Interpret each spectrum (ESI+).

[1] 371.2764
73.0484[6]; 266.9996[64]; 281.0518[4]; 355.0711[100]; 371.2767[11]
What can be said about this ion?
Reads as siloxane background ion. (p = 0.95). Eluted at 1281 s.

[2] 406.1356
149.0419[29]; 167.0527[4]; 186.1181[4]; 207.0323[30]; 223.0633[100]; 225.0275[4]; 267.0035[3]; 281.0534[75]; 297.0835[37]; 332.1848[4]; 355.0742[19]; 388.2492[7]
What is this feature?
Reads as siloxane background ion. (p = 0.95). Eluted at 1276 s.

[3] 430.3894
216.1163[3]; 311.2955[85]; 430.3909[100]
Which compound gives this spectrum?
Ion formula probably C25H52NO4+. (p = 0.52). Eluted at 1275 s.
Annotated peaks: m/z 311.2955 C20H39O2+; m/z 430.3909 C25H52NO4+ (precursor)

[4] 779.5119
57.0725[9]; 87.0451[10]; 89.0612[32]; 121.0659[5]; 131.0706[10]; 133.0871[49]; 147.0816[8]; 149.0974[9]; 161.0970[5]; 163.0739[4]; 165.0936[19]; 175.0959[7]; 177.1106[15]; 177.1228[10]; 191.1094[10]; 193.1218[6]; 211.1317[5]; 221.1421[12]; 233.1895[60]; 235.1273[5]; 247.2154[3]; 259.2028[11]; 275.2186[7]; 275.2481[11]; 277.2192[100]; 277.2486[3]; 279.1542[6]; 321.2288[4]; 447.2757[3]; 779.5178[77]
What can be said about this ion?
Likely formula C40H74O14 ([M+H]+, ion C40H75O14+). (p = 0.85). Eluted at 1286 s.
Possible structures for C40H74O14 [M+H]+ (probability): Triton X-100.13, CC(C)(C)CC(C)(C)c1ccc(OCCOCCOCCOCCOCCOCCOCCOCCOCCOCCOCCOCCOCCO)cc1: 53%; CCCCCCCCc1ccc(OCCOCCOCCOCCOCCOCCOCCOCCOCCOCCOCCOCCOCCO)cc1: 5%; none of these: 42%
Annotated peaks: m/z 87.0451 C4H7O2+; m/z 89.0612 C4H9O2+; m/z 121.0659 C8H9O+; m/z 131.0706 C6H11O3+; m/z 133.0871 C6H13O3+; m/z 147.0816 C10H11O+; m/z 149.0974 C10H13O+; m/z 161.0970 C11H13O+; m/z 175.0959 C8H15O4+; m/z 193.1218 C12H17O2+; m/z 211.1317 C12H19O3+; m/z 233.1895 C16H25O+; m/z 277.2192 C18H29O2+; m/z 779.5178 C40H75O14+ (precursor)

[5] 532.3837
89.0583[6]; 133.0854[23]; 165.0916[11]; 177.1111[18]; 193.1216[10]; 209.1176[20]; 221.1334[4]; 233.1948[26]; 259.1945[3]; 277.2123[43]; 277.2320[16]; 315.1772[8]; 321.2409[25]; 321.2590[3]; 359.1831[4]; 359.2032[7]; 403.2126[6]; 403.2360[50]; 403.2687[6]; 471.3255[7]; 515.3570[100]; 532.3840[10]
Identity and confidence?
[M+NH4]+ of C28H50O8, probably CC(C)(C)CC(C)(C)c1ccc(OCCOCCOCCOCCOCCOCCOCCO)cc1. Class: Benzene and substituted derivatives. (p = 0.71). Eluted at 1292 s.
Possible structures for C28H50O8 [M+NH4]+ (probability): CC(C)(C)CC(C)(C)c1ccc(OCCOCCOCCOCCOCCOCCOCCO)cc1: 71%; CCCCCC(C)(C)c1ccc(OCCOCCOCCOCCOCCOCCOCCO)cc1: 3%; none of these: 26%
Annotated peaks: m/z 165.0916 C10H13O2+; m/z 193.1216 C12H17O2+; m/z 209.1176 C12H17O3+; m/z 403.2360 C20H35O8+ (piece *c1ccc(OCCOCCOCCOCCOCCOCCOCCO)cc1); m/z 403.2687 C21H39O7+; m/z 515.3570 C28H51O8+ loss of NH3; m/z 532.3840 C28H54NO8+ (precursor)

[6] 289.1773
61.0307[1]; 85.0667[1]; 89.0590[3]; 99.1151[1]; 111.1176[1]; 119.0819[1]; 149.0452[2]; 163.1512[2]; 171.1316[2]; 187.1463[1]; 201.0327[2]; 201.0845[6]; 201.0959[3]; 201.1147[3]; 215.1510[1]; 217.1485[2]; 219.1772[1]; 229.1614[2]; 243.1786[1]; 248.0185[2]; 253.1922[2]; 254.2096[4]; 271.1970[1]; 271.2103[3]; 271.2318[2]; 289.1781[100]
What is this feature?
The ion is C16H26NaO3+. This ion alone may not settle the call. Eluted at 1290 s.

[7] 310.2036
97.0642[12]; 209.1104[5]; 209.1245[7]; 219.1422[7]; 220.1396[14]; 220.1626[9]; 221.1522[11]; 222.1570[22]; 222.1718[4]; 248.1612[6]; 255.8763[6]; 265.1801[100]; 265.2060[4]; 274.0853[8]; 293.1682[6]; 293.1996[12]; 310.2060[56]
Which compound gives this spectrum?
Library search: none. Candidate ion formulas, none certain: C17H28NO4+ (45% of fragment height). Eluted at 1280 s.

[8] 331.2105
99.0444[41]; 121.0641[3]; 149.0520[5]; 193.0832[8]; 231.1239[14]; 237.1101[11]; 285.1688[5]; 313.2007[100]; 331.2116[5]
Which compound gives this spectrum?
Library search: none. Candidate ion formulas, none certain: C17H31O6+ (69% of fragment height); C18H27N4O2+ (81% of fragment height). The first would be C17H30O6 as [M+H]+. Under C17H31O6+: fragments: 313.2007 C17H29O5+, 285.1688 C15H25O5+, 231.1239 C11H19O5+, 99.0444 C5H7O2+. Precursor loses H2O to 313.2007. Eluted at 1289 s.

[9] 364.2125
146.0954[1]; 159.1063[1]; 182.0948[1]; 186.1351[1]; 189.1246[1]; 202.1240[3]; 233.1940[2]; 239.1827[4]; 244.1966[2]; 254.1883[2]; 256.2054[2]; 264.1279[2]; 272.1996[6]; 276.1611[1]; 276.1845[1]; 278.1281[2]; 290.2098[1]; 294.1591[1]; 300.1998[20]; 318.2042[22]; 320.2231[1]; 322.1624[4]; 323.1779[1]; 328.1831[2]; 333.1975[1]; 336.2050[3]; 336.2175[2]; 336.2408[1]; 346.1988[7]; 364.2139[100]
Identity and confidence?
Likely formula C20H29NO5 ([M+H]+, ion C20H30NO5+). (p = 0.74). Eluted at 1279 s.
Annotated peaks: m/z 202.1240 C13H16NO+; m/z 256.2054 C18H26N+; m/z 272.1996 C18H26NO+ loss of C2H4O4; m/z 276.1611 C16H22NO3+ loss of C4H8O2; m/z 318.2042 C19H28NO3+ loss of CH2O2; m/z 320.2231 C19H30NO3+ loss of CO2; m/z 322.1624 C17H24NO5+ loss of C3H6; m/z 336.2175 C19H30NO4+ loss of CO; m/z 346.1988 C20H28NO4+ loss of H2O; m/z 364.2139 C20H30NO5+ (precursor)

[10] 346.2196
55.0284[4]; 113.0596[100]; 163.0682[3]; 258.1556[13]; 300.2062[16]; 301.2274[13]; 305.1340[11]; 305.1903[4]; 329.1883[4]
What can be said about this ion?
Ion formula probably C17H32NO6+. A better scan would help confirm this. (p = 0.67). Eluted at 1283 s.
Annotated peaks: m/z 113.0596 C6H9O2+

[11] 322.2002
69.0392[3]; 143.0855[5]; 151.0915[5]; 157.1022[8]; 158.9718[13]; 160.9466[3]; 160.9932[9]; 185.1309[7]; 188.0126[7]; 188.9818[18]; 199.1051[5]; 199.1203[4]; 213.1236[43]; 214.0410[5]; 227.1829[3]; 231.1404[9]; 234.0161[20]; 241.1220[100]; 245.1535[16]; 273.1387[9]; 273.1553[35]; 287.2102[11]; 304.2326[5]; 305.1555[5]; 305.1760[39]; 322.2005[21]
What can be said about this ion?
Ion formula probably C18H28NO4+. A better scan would help confirm this. (p = 0.89). Eluted at 1274 s.
Annotated peaks: m/z 143.0855 C11H11+; m/z 157.1022 C12H13+; m/z 231.1404 C15H19O2+ loss of C3H9NO2; m/z 241.1220 C16H17O2+ loss of C2H11NO2; m/z 245.1535 C16H21O2+ loss of C2H7NO2; m/z 305.1760 C18H25O4+ loss of NH3; m/z 322.2005 C18H28NO4+ (precursor)

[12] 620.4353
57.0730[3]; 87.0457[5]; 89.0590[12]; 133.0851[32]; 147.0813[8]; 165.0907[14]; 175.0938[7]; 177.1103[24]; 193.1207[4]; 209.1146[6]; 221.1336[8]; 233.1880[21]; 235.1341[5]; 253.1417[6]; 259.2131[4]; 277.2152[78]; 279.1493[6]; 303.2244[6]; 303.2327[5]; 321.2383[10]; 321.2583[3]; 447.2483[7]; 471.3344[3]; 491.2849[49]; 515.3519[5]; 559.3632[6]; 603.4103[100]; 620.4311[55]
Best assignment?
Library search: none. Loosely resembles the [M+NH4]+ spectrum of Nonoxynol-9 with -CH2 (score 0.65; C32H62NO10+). No formula scored well. Precursor loses NH3 to 603.4103. Fragments with one fitting formula: 89.0590 C4H9O2+. Eluted at 1289 s.

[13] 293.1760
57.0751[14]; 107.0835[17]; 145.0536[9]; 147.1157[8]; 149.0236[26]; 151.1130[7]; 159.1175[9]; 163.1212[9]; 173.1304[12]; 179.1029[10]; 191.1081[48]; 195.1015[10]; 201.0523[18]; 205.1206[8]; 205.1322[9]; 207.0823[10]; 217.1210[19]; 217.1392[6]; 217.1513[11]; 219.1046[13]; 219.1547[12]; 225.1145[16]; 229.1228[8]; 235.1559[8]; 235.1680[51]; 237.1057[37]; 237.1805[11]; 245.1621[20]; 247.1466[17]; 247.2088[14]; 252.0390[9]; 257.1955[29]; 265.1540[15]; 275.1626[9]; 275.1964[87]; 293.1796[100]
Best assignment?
Ion formula probably C17H25O4+. A better scan would help confirm this. Eluted at 1280 s.

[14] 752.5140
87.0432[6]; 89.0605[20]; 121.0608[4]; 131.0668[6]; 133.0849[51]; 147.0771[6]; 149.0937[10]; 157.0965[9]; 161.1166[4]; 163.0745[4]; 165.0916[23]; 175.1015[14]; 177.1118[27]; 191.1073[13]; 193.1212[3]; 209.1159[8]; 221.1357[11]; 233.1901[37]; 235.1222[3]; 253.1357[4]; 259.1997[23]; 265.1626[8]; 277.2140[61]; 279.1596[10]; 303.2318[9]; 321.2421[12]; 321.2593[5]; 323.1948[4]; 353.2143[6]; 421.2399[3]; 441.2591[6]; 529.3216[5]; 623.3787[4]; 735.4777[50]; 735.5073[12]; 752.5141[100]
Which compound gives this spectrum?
Likely formula C38H70O13 ([M+NH4]+, ion C38H74NO13+). A better scan would help confirm this. (p = 0.88). Eluted at 1289 s.
Possible structures for C38H70O13 [M+NH4]+ (probability): CC(C)(C)CC(C)(C)c1ccc(OCCOCCOCCOCCOCCOCCOCCOCCOCCOCCOCCOCCO)cc1: 39%; CCCCCCCCc1ccc(OCCOCCOCCOCCOCCOCCOCCOCCOCCOCCOCCOCCO)cc1: 6%; none of these: 55%
Annotated peaks: m/z 87.0432 C4H7O2+; m/z 89.0605 C4H9O2+; m/z 133.0849 C6H13O3+; m/z 161.1166 C8H17O3+; m/z 163.0745 C10H11O2+; m/z 165.0916 C10H13O2+; m/z 177.1118 C8H17O4+; m/z 191.1073 C12H15O2+; m/z 193.1212 C12H17O2+; m/z 209.1159 C12H17O3+; m/z 233.1901 C16H25O+; m/z 265.1626 C12H25O6+; m/z 279.1596 C16H23O4+; m/z 303.2318 C20H31O2+; m/z 321.2421 C20H33O3+; m/z 321.2593 C24H33+; m/z 529.3216 C24H49O12+; m/z 752.5141 C38H74NO13+ (precursor)

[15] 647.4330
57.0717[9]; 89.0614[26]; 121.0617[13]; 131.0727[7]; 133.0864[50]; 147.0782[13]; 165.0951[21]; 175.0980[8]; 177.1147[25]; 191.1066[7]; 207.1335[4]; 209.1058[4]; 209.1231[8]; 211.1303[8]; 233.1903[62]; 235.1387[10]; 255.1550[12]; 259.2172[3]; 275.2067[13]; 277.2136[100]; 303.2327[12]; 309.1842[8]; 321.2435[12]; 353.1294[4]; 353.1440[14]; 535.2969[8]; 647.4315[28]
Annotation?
Ion formula probably C34H63O11+. This ion alone may not settle the call. Eluted at 1291 s.

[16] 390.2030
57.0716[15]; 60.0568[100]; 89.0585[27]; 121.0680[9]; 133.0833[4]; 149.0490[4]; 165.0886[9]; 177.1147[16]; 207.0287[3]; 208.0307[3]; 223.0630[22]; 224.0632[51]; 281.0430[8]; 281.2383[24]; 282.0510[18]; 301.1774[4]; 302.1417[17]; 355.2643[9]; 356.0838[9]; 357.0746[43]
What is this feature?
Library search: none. No formula scored well. Fragments with one fitting formula: 89.0585 C4H9O2+, 57.0716 C4H9+. Commonly read as 89.0585 (polyethylene glycol unit), though other structures fit. Eluted at 1289 s.

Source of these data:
Instrument: TripleTOF 5600
Preparation in this study: Cell-free supernatant lyophilized, extracted with cold acetone, resuspended in water:acetonitrile 95:5. Phenyl-Hexyl nanoLC, TripleTOF 5600+ ESI positive, data-dependent acquisition.
Sample: run type: pooled QC; method: TripleTOF 5600+ positive, Phenyl-Hexyl nanoLC
Study: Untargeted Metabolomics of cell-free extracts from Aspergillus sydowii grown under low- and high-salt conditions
